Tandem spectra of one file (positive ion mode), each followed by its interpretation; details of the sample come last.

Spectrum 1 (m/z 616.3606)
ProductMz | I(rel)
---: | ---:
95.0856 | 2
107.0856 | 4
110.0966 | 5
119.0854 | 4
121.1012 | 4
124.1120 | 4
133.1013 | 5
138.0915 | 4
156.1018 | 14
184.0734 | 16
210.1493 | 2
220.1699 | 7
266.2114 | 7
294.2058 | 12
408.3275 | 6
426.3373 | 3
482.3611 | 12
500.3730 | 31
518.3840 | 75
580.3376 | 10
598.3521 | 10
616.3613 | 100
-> Losses from the precursor: H2O to 598.3521, H3PO4 to 518.3840. Small ions: 156.1018 C8H14NO2+, 138.0915 C8H12NO+, 124.1120 C8H14N+, 121.1012 C9H13+, 119.0854 C9H11+, 110.0966 C7H12N+, 107.0856 C8H11+. RT = 598 s

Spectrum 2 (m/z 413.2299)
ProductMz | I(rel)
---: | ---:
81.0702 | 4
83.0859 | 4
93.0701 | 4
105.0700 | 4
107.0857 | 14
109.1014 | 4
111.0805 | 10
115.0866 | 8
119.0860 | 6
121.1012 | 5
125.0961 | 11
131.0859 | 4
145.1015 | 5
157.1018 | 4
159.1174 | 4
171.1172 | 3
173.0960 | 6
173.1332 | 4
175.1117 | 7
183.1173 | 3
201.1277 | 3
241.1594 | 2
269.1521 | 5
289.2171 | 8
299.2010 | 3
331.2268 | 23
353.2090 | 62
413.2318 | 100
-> Likely formula C23H34O5 ([M+Na]+, ion C23H34NaO5+). RT = 579 s.
Assigned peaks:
  81.0702: C6H9+
  83.0859: C6H11+
  93.0701: C7H9+
  105.0700: C8H9+
  107.0857: C8H11+
  109.1014: C8H13+
  111.0805: C7H11O+
  119.0860: C9H11+
  121.1012: C9H13+
  125.0961: C8H13O+
  131.0859: C10H11+
  157.1018: C12H13+
  159.1174: C12H15+
  171.1172: C13H15+
  173.0960: C12H13O+
  173.1332: C13H17+
  175.1117: C12H15O+
  183.1173: C14H15+
  201.1277: C14H17O+
  269.1521: C16H22NaO2+ (C7H12O3 lost)
  289.2171: C19H29O2+ (C4H5NaO3 lost)
  299.2010: C20H27O2+ (C3H7NaO3 lost)
  331.2268: C21H31O3+ (C2H3NaO2 lost)
  353.2090: C21H30NaO3+ (C2H4O2 lost)
  413.2318: C23H34NaO5+ precursor

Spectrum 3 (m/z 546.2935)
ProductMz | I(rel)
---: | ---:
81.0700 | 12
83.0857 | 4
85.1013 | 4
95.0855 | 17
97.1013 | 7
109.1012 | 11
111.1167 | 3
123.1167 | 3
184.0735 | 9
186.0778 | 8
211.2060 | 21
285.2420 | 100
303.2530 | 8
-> A weak lead: SQMG 14:0, C23H44O11S, [M+NH4]+. RT = 580 s.
Assigned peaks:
  81.0700: C6H9+
  85.1013: C6H13+
  95.0855: C7H11+
  97.1013: C7H13+
  109.1012: C8H13+
  211.2060: C14H27O+
  285.2420: C17H33O3+
  303.2530: C17H35O4+

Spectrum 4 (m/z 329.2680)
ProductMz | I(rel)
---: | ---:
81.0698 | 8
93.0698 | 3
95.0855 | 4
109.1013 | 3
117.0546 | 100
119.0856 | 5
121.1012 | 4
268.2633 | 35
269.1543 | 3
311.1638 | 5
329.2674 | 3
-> Tentative composition C19H37O4+. RT = 591 s.
Assigned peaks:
  81.0698: C6H9+
  95.0855: C7H11+
  117.0546: C5H9O3+
  119.0856: C9H11+
  121.1012: C9H13+
  329.2674: C19H37O4+ precursor

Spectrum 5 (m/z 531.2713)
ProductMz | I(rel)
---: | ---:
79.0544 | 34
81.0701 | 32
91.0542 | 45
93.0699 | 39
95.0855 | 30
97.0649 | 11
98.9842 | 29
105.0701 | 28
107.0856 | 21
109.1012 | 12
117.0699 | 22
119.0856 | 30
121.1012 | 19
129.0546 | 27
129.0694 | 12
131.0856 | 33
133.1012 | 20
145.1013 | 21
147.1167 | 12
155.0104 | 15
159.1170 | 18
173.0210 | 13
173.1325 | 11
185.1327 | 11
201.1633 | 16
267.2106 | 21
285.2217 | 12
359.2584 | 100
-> A weak lead: LPG 20:5, C26H43O9P, [M+H]+. RT = 595 s.
Assigned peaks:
  79.0544: C6H7+
  81.0701: C6H9+
  91.0542: C7H7+
  93.0699: C7H9+
  95.0855: C7H11+
  97.0649: C6H9O+
  98.9842: H4O4P+
  105.0701: C8H9+
  107.0856: C8H11+
  109.1012: C8H13+
  117.0699: C9H9+
  119.0856: C9H11+
  121.1012: C9H13+
  129.0546: C6H9O3+
  129.0694: C10H9+
  131.0856: C10H11+
  147.1167: C11H15+
  155.0104: C3H8O5P+
  159.1170: C12H15+
  173.0210: C3H10O6P+
  173.1325: C13H17+
  185.1327: C14H17+
  201.1633: C15H21+
  267.2106: C20H27+
  285.2217: C20H29O+
  359.2584: C23H35O3+ (C3H9O6P lost)

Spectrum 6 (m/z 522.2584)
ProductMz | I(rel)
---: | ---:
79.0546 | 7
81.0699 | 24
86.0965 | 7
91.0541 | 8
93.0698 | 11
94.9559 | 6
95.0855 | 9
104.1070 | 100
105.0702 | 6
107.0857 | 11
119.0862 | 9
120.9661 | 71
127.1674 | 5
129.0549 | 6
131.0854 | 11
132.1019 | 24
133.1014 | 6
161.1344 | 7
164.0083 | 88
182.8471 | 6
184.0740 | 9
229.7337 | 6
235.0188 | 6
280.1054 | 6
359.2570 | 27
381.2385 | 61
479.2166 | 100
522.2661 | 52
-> Small ions: 132.1019 C6H14NO2+, 131.0854 C10H11+, 129.0549 C6H9O3+, 107.0857 C8H11+, 105.0702 C8H9+, 104.1070 C5H14NO+, 95.0855 C7H11+, 93.0698 C7H9+, 91.0541 C7H7+, 86.0965 C5H12N+, 81.0699 C6H9+, 79.0546 C6H7+. RT = 581 s

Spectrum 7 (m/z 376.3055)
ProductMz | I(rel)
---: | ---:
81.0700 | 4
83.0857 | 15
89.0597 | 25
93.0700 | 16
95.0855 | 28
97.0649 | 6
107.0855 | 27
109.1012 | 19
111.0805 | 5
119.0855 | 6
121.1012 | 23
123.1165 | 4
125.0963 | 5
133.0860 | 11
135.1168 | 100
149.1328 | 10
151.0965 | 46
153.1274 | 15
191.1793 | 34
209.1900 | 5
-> Likely formula C20H38O5 ([M+NH4]+, ion C20H42NO5+). RT = 580 s.
Assigned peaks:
  83.0857: C6H11+
  93.0700: C7H9+
  95.0855: C7H11+
  97.0649: C6H9O+
  107.0855: C8H11+
  109.1012: C8H13+
  111.0805: C7H11O+
  119.0855: C9H11+
  121.1012: C9H13+
  123.1165: C9H15+
  125.0963: C8H13O+
  135.1168: C10H15+
  149.1328: C11H17+
  151.0965: C6H15O4+
  153.1274: C10H17O+
  191.1793: C14H23+ (C6H19NO5 lost)

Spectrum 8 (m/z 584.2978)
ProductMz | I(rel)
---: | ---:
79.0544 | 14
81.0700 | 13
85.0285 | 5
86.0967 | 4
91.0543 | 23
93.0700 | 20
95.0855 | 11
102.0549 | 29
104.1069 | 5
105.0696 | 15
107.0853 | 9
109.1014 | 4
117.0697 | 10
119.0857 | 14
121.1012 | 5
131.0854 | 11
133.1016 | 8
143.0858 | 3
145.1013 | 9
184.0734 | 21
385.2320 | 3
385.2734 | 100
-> Tentative composition C29H47NO9P+. RT = 598 s.
Assigned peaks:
  79.0544: C6H7+
  81.0700: C6H9+
  85.0285: C4H5O2+
  86.0967: C5H12N+
  91.0543: C7H7+
  93.0700: C7H9+
  95.0855: C7H11+
  102.0549: C4H8NO2+
  104.1069: C5H14NO+
  105.0696: C8H9+
  107.0853: C8H11+
  117.0697: C9H9+
  119.0857: C9H11+
  121.1012: C9H13+
  131.0854: C10H11+
  184.0734: C5H15NO4P+
  385.2734: C25H37O3+ (C4H10NO6P lost)

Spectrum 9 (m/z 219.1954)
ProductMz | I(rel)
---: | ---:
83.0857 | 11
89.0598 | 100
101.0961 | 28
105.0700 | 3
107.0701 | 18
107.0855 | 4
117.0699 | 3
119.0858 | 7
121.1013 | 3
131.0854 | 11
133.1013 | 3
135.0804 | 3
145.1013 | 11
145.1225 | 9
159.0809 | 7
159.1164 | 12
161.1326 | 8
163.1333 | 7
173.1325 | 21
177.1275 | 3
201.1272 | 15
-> [M+H]+ of C12H26O3; a weak lead is 1-[2-(2-butoxyethoxy)ethoxy]butane, CCCCOCCOCCOCCCC or something close to it. Class: Organooxygen compounds. RT = 596 s.
Assigned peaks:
  83.0857: C6H11+ (C6H16O3 lost)
  101.0961: C6H13O+ (C6H14O2 lost)
  107.0701: C4H11O3+ (C8H16 lost)
  107.0855: C8H11+ (C4H16O3 lost)
  145.1225: C8H17O2+ (C4H10O lost)
  163.1333: C8H19O3+ (C4H8 lost)

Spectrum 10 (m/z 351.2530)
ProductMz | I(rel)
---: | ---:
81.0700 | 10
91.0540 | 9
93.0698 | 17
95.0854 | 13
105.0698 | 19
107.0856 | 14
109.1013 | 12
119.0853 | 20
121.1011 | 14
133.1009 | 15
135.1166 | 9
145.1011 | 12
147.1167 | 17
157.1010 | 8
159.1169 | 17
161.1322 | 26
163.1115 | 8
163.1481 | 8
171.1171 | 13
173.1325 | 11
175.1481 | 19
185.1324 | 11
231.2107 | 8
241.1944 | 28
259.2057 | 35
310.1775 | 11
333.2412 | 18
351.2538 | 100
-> Likely formula C21H34O4 ([M+H]+, ion C21H35O4+). RT = 592 s.
Assigned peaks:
  81.0700: C6H9+
  91.0540: C7H7+
  93.0698: C7H9+
  95.0854: C7H11+
  105.0698: C8H9+
  107.0856: C8H11+
  109.1013: C8H13+
  119.0853: C9H11+
  121.1011: C9H13+
  135.1166: C10H15+
  147.1167: C11H15+
  157.1010: C12H13+ (C9H22O4 lost)
  159.1169: C12H15+ (C9H20O4 lost)
  161.1322: C12H17+ (C9H18O4 lost)
  163.1115: C11H15O+ (C10H20O3 lost)
  163.1481: C12H19+ (C9H16O4 lost)
  171.1171: C13H15+ (C8H20O4 lost)
  173.1325: C13H17+ (C8H18O4 lost)
  175.1481: C13H19+ (C8H16O4 lost)
  185.1324: C14H17+ (C7H18O4 lost)
  231.2107: C17H27+ (C4H8O4 lost)
  241.1944: C18H25+ (C3H10O4 lost)
  259.2057: C18H27O+ (C3H8O3 lost)
  351.2538: C21H35O4+ precursor

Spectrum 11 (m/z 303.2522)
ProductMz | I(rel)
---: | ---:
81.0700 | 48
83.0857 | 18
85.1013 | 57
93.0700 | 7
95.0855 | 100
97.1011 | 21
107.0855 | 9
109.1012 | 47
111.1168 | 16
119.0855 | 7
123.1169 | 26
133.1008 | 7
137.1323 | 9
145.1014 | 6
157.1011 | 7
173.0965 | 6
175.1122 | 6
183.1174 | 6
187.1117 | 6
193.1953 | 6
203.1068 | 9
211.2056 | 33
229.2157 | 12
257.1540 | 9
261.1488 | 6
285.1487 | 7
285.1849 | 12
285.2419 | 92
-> A weak lead: MG 14:0, C17H34O4, [M+H]+. RT = 578 s.
Assigned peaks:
  81.0700: C6H9+
  83.0857: C6H11+
  85.1013: C6H13+
  93.0700: C7H9+
  95.0855: C7H11+
  97.1011: C7H13+
  107.0855: C8H11+ (C9H24O4 lost)
  109.1012: C8H13+ (C9H22O4 lost)
  111.1168: C8H15+ (C9H20O4 lost)
  119.0855: C9H11+ (C8H24O4 lost)
  123.1169: C9H15+ (C8H20O4 lost)
  137.1323: C10H17+ (C7H18O4 lost)
  193.1953: C14H25+ (C3H10O4 lost)
  211.2056: C14H27O+ (C3H8O3 lost)
  229.2157: C14H29O2+ (C3H6O2 lost)
  285.2419: C17H33O3+ (H2O lost)

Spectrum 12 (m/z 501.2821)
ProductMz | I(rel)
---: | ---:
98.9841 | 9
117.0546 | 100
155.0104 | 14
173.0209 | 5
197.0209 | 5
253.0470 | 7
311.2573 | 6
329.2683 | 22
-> A weak lead: LPG 16:0;O, C22H45O10P, [M+H]+. RT = 589 s.
Assigned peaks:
  98.9841: H4O4P+
  117.0546: C5H9O3+
  155.0104: C3H8O5P+
  173.0209: C3H10O6P+
  197.0209: C5H10O6P+
  253.0470: C8H14O7P+
  311.2573: C19H35O3+ (C3H11O7P lost)
  329.2683: C19H37O4+ (C3H9O6P lost)

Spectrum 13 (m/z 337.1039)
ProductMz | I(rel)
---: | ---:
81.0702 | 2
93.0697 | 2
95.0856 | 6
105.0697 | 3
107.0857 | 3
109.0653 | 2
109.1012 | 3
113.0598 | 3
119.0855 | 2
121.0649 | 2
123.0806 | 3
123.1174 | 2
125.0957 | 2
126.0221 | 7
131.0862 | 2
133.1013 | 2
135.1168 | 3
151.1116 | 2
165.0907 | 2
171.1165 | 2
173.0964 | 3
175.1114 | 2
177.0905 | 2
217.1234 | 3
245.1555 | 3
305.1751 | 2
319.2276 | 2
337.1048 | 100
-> Tentative composition C18H18NaO5+. This scan alone may not settle the call. RT = 597 s.
Assigned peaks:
  81.0702: C6H9+
  93.0697: C7H9+
  95.0856: C7H11+
  105.0697: C8H9+
  107.0857: C8H11+
  109.0653: C7H9O+
  109.1012: C8H13+
  113.0598: C6H9O2+
  119.0855: C9H11+
  121.0649: C8H9O+
  123.0806: C8H11O+
  125.0957: C8H13O+
  131.0862: C10H11+
  135.1168: C10H15+
  151.1116: C10H15O+ (C8H3NaO4 lost)
  165.0907: C10H13O2+ (C8H5NaO3 lost)
  171.1165: C13H15+ (C5H3NaO5 lost)
  173.0964: C12H13O+ (C6H5NaO4 lost)
  175.1114: C12H15O+ (C6H3NaO4 lost)
  177.0905: C11H13O2+ (C7H5NaO3 lost)
  337.1048: C18H18NaO5+ precursor

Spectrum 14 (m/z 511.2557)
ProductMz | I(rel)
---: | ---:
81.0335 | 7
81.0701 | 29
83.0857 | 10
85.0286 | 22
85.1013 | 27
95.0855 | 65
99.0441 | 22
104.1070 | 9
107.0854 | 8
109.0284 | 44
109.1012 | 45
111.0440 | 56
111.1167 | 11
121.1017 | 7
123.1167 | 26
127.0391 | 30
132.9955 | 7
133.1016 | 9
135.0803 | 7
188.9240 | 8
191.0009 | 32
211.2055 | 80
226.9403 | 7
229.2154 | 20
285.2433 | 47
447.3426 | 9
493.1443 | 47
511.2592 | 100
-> A weak lead: SQMG 14:0, C23H44O11S, [M+H-H2O]+. This scan alone may not settle the call. RT = 579 s.
Assigned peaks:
  81.0335: C5H5O+
  81.0701: C6H9+
  83.0857: C6H11+
  85.0286: C4H5O2+
  85.1013: C6H13+
  95.0855: C7H11+
  99.0441: C5H7O2+
  107.0854: C8H11+
  109.0284: C6H5O2+
  109.1012: C8H13+
  111.0440: C6H7O2+
  111.1167: C8H15+
  121.1017: C9H13+
  123.1167: C9H15+
  127.0391: C6H7O3+
  132.9955: C4H5O3S+
  135.0803: C9H11O+
  191.0009: C6H7O5S+
  211.2055: C14H27O+
  229.2154: C14H29O2+
  285.2433: C17H33O3+
  511.2592: C23H43O10S+ precursor

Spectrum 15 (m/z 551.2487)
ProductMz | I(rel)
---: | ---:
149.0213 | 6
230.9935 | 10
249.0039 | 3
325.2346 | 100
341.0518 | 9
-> Likely the lipid SQMG 14:0 (C23H44O11S, [M+Na]+). RT = 580 s.
Assigned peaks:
  230.9935: C6H8NaO6S+
  325.2346: C17H34NaO4+
  341.0518: C9H18NaO10S+

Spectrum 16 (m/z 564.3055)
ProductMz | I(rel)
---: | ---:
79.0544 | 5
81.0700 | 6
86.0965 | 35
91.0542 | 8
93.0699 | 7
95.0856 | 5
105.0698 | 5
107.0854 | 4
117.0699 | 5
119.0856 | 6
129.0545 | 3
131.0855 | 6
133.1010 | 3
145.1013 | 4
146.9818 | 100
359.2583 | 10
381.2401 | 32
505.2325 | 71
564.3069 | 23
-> Likely the lipid LPC 20:5 (C28H48NO7P, [M+Na]+). RT = 582 s.
Assigned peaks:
  79.0544: C6H7+
  81.0700: C6H9+
  86.0965: C5H12N+
  91.0542: C7H7+
  93.0699: C7H9+
  95.0856: C7H11+
  105.0698: C8H9+
  107.0854: C8H11+
  117.0699: C9H9+
  119.0856: C9H11+
  131.0855: C10H11+
  146.9818: C2H5NaO4P+
  359.2583: C23H35O3+
  505.2325: C25H39NaO7P+ (C3H9N lost)
  564.3069: C28H48NNaO7P+ precursor

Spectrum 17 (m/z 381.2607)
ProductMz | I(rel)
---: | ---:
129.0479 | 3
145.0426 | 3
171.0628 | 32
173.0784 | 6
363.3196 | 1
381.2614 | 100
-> Tentative composition C20H38NaO5+. This scan alone may not settle the call. RT = 579 s.
Assigned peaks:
  171.0628: C6H12NaO4+
  173.0784: C6H14NaO4+
  381.2614: C20H38NaO5+ precursor

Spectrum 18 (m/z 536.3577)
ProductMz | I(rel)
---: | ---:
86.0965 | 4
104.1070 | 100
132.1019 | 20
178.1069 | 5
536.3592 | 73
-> [M+H]+ of C30H49NO7; a weak lead is LDGCC 20:5, CCC=CCC=CCC=CCC=CCC=CCCCC(=O)OCC(O)COC(OCC[N+](C)(C)C)C(=O)[O-] or something close to it. This scan alone may not settle the call. RT = 592 s.
Assigned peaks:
  86.0965: C5H12N+
  104.1070: C5H14NO+
  132.1019: C6H14NO2+
  178.1069: C7H16NO4+
  536.3592: C30H50NO7+ precursor
Ranked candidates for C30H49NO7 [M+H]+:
  LDGCC 20:5, CCC=CCC=CCC=CCC=CCC=CCCCC(=O)OCC(O)COC(OCC[N+](C)(C)C)C(=O)[O-] 19%
  other 81%

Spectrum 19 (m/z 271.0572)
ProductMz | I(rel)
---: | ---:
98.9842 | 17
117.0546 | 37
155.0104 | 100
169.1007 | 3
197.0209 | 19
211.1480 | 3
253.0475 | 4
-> Candidate ion formulas, none certain: C8H16O8P+ (62% of fragment height); C13H12NaO5+ (64% of fragment height). Top candidate: [M+H]+ of C8H15O8P. Assuming C8H16O8P+: assigned ions: 253.0475 C8H14O7P+, 197.0209 C5H10O6P+, 155.0104 C3H8O5P+, 117.0546 C5H9O3+, 98.9842 H4O4P+. RT = 591 s

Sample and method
Source given for the study: environmental samples
Mass spectrometer: Q Exactive
Study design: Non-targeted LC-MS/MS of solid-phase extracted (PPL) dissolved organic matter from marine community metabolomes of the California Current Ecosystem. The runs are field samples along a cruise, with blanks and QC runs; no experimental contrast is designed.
Sample metadata: extract: PPL solid-phase extraction, methanol elution; method: C18 reverse phase, positive ESI, Q Exactive; material: seawater dissolved organic matter
Study: Marine Environmental Metabolomics CCE 2017
Tags: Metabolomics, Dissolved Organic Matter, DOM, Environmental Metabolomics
